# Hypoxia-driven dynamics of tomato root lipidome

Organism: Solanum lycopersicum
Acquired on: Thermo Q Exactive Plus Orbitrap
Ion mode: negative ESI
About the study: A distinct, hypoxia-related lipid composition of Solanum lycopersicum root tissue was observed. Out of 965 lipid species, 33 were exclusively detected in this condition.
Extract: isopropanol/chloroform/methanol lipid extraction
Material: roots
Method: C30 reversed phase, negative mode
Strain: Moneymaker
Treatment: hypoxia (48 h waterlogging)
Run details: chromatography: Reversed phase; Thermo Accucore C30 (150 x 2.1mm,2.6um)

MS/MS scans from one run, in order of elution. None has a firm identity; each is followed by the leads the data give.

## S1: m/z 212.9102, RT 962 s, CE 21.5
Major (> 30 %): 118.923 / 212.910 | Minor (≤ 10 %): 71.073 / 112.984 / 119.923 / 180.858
Likely inorganic or metal-containing ion.

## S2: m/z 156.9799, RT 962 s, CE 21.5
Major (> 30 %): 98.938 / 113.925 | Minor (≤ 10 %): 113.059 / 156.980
Likely inorganic or metal-containing ion.

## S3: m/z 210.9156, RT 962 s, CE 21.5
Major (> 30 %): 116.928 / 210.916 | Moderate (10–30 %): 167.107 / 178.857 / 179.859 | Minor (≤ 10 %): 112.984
Likely inorganic or metal-containing ion.

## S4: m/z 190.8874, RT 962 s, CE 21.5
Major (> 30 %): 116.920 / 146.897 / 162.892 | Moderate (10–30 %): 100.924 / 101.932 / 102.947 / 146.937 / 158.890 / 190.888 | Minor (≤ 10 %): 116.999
Likely inorganic or metal-containing ion. The spectrum may be mixed.

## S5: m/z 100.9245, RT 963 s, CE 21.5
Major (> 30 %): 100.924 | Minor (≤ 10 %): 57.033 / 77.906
Likely inorganic or metal-containing ion. This scan alone may not settle the call. The spectrum may be mixed.

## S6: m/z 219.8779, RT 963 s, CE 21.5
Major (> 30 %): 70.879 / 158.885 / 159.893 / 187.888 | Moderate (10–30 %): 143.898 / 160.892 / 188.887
Likely inorganic or metal-containing ion.

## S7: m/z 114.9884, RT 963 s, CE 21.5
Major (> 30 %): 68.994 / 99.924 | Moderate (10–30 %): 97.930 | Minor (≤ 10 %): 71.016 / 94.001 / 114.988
Likely inorganic or metal-containing ion. This scan alone may not settle the call. The spectrum may be mixed.

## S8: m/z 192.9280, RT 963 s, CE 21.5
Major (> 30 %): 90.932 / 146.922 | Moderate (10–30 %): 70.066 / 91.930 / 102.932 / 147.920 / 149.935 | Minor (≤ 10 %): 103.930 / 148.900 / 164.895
Likely inorganic or metal-containing ion.

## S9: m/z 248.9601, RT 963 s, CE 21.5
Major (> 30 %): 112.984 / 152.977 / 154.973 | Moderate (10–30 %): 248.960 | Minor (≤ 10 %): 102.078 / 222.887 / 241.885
Likely inorganic or metal-containing ion.

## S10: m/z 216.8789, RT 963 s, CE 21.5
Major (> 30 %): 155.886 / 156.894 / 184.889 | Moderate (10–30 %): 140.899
Likely inorganic or metal-containing ion.

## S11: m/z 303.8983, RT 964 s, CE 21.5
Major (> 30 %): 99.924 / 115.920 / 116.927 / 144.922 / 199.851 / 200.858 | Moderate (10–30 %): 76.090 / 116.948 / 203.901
Likely inorganic or metal-containing ion.

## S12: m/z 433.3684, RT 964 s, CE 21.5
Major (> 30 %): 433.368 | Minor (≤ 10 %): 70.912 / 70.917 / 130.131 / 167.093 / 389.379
The ion is C28H49O3-. This scan alone may not settle the call.

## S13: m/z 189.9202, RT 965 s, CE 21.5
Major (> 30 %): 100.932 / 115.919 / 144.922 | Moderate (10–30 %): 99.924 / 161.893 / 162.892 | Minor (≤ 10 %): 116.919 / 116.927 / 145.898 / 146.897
Likely inorganic or metal-containing ion.

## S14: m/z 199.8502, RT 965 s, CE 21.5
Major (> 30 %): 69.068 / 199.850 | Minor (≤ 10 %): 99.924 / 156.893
Likely inorganic or metal-containing ion. This scan alone may not settle the call.

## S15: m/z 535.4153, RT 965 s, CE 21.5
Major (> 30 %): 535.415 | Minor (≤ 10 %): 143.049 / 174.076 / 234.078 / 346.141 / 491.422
The ion is C36H55O3-. This scan alone may not settle the call.
